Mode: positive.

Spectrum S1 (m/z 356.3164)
strong (>30%): 338.308 [C21H40NO2+ loss of H2O] 320.296 [C21H38NO+ loss of 2 H2O]
medium (5-30%): 356.314 [precursor] 339.311 339.276 322.888 322.297 321.299 311.189 308.297 [C20H38NO+ loss of CH4O2] 297.210 290.283 [C20H36N+ loss of CH6O3] 279.727 232.925
weak (<5%): 329.252 309.305 308.967 293.158 220.139 163.151 108.082 [C7H10N+] 99.064
-> A weak lead: Cer 21:1;O2, C21H41NO3, [M+H]+. Estimated probability 0.54. Retention time: 5.7 min.

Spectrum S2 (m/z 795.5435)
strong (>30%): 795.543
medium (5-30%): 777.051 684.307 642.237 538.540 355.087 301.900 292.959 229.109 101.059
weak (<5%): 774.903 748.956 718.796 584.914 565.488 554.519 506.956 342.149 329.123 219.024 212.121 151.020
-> Best ion formula, uncertain: C39H80NaO14+. Another ion of the same compound would help confirm this. Retention time: 5.7 min.

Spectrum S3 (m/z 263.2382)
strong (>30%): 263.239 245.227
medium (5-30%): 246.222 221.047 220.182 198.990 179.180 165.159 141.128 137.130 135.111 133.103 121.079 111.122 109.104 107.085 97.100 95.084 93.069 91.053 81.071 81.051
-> Composition C18H31O+; not identified further. Retention time: 5.9 min.

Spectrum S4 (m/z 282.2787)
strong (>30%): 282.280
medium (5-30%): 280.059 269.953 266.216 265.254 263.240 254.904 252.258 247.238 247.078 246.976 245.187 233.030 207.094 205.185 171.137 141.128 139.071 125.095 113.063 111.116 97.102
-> Best ion formula, uncertain: C18H36NO+. Retention time: 5.4 min.

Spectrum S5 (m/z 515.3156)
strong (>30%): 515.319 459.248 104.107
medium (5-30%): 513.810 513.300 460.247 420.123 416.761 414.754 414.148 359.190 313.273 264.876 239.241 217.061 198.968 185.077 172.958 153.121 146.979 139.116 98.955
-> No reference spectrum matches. No confident formula. Fragments with one fitting formula: 104.107 C5H14NO+. Retention time: 6.2 min.

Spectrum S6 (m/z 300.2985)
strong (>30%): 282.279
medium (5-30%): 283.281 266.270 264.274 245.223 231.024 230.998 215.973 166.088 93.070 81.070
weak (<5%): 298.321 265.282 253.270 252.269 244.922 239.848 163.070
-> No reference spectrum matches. No confident formula. Fragments with one fitting formula: 93.070 C7H9+, 81.070 C6H9+. Retention time: 5.7 min.

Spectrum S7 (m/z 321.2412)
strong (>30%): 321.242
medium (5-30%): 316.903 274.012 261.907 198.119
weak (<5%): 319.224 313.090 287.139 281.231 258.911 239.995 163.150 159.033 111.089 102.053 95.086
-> Best ion formula, uncertain: C20H33O3+. This scan alone may not settle the call. Retention time: 5.9 min.

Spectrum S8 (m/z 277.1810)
strong (>30%): 221.118 [C13H17O3+ loss of C4H8] 165.052
medium (5-30%): 275.268 261.220 259.208 250.055 239.130 224.936 221.038 174.040 149.027 147.049 136.005 120.058 83.087 [C6H11+]
weak (<5%): 259.163
-> Best ion formula, uncertain: C17H25O3+. Estimated probability 0.61. Retention time: 5.5 min.

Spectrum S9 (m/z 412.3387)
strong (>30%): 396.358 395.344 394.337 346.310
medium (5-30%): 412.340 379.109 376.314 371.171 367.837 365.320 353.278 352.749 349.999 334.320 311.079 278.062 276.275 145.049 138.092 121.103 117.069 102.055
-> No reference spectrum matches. No confident formula. Fragments with one fitting formula: 138.092 C8H12NO+, 102.055 C4H8NO2+. Retention time: 6.1 min.

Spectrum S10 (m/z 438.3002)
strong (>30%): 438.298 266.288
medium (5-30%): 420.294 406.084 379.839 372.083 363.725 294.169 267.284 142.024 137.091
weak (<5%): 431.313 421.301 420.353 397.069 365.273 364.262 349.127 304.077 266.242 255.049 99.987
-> Composition C21H45NO6P+; not identified further. This scan alone may not settle the call. Retention time: 6.2 min.

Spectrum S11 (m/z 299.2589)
strong (>30%): 263.236 [C18H31O+ loss of 2 H2O] 245.227 [C18H29+ loss of 3 H2O] 97.102 [C7H13+] 95.085 [C7H11+] 83.085 [C6H11+]
medium (5-30%): 207.176 193.161 185.155 [C11H21O2+] 167.141 165.127 163.145 161.133 [C12H17+] 151.112 [C10H15O+] 147.116 [C11H15+] 137.130 137.095 [C9H13O+] 133.099 125.131 123.115 121.100 [C9H13+] 119.084 111.117 [C8H15+]
-> Composition C18H35O3+; not identified further. Estimated probability 1.00. Retention time: 5.9 min.

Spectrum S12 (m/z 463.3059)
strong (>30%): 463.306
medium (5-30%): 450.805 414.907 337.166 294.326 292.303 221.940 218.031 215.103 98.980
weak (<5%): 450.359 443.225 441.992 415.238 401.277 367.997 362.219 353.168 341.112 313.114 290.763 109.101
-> Best ion formula, uncertain: C27H43O6+. Retention time: 6.3 min.

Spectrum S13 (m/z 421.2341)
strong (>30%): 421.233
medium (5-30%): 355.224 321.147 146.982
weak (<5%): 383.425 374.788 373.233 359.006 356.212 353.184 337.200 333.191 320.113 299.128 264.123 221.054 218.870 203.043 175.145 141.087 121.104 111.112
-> Composition C18H39NaO7P+; not identified further. This scan alone may not settle the call. Retention time: 5.9 min.

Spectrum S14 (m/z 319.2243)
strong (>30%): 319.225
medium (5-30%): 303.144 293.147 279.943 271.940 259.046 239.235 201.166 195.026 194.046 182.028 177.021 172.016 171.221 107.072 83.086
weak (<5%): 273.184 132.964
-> Best ion formula, uncertain: C20H31O3+. This scan alone may not settle the call. Retention time: 6.2 min.

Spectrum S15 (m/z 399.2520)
strong (>30%): 399.251 [precursor] 299.162 [C12H28O6P+] 199.074 101.094
medium (5-30%): 397.185 375.110 356.219 356.176 355.216 353.366 350.946 339.995 315.069 308.290 296.292 200.076 200.032 188.997 148.043 123.115 85.029 [C4H5O2+] 84.958
-> [M+H]+ of C18H39O7P; best candidate, uncertain: Tri(butoxyethyl)phosphate, CCCCOCCOP(=O)(OCCOCCCC)OCCOCCCC. Likely class: Organic phosphoric acids and derivatives. Estimated probability 0.58. Retention time: 5.9 min.
Ranked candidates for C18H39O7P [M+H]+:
Tri(butoxyethyl)phosphate, CCCCOCCOP(=O)(OCCOCCCC)OCCOCCCC: 73%
tris[1-(2-methylpropoxy)ethyl] phosphate, CC(C)COC(C)OP(=O)(OC(C)OCC(C)C)OC(C)OCC(C)C: 5%
something else: 22%

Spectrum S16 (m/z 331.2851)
strong (>30%): 314.284 313.274 [C19H37O3+ loss of H2O] 239.236 [C16H31O+ loss of C3H8O3]
medium (5-30%): 314.022 294.244 275.223 [C15H31O4+ loss of C4H8] 258.252 257.231 240.240 237.227 221.224 157.164 141.149 137.131 125.132 [C9H17+] 113.132 [C8H17+] 109.100 [C8H13+] 100.120 97.100 95.091 83.081 81.069 [C6H9+]
-> A weak lead: MG 16:0, C19H38O4, [M+H]+. Estimated probability 0.58. Retention time: 6.0 min.

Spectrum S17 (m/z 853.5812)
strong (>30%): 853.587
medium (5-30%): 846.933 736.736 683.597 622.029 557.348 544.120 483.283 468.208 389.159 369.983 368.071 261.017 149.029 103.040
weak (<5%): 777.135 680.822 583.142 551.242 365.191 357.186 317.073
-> Best ion formula, uncertain: C42H86NaO15+. Another ion of the same compound would help confirm this. Retention time: 5.9 min.

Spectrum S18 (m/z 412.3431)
strong (>30%): 394.333 [C24H44NO3+ loss of H2O]
medium (5-30%): 395.339 394.286 391.851 377.329 376.315 374.299 364.326 347.310 346.308 345.335 [C21H45O3+ loss of C3HNO] 341.913 333.969 333.303 293.158 267.080 231.167 194.117 [C11H16NO2+] 150.090 149.134 [C11H17+] 128.069 120.989
-> Best ion formula, uncertain: C24H46NO4+. Estimated probability 0.82. Retention time: 6.1 min.

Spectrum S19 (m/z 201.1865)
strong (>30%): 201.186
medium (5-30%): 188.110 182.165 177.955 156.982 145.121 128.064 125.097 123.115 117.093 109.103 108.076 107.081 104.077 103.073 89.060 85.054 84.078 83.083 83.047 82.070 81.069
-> Best ion formula, uncertain: C12H25O2+. This scan alone may not settle the call. Retention time: 6.1 min.

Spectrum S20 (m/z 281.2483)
strong (>30%): 264.243 263.233 245.227 [C18H29+ loss of 2 H2O] 151.150 147.119 111.115 97.100 [C7H13+] 95.086 [C7H11+] 83.084 [C6H11+]
medium (5-30%): 246.235 225.189 189.169 175.146 165.169 165.126 161.135 153.126 125.132 [C9H17+] 125.096 [C8H13O+] 119.084 109.101 [C8H13+] 93.068
-> Ion C18H33O2+, likely [M+H]+ of C18H32O2; structure open. Likely class: Fatty Acyls. Estimated probability 0.81. Retention time: 5.9 min.

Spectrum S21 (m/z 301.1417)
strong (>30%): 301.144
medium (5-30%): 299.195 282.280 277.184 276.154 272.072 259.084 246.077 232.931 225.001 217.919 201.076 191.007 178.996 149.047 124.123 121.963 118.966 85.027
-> Best ion formula, uncertain: C16H22NaO4+. This scan alone may not settle the call. Retention time: 6.1 min.

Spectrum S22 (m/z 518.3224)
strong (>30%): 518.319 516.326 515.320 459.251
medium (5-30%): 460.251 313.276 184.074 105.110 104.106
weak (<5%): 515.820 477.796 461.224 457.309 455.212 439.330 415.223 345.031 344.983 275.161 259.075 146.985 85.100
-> A weak lead: LPC 16:0, C24H50NO7P, [M+Na]+. Retention time: 6.1 min.

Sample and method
Organism or sample type: Homo sapiens
Instrument: impact
Study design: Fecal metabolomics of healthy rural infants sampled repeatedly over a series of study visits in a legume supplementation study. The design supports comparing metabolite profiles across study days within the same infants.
Sample: material: feces; clinical group: healthy; extract: ethanol-water (9:1); time: day 6; method: C18 reverse phase, ESI positive, Maxis Impact HD
Data set: Malawi Legume Study
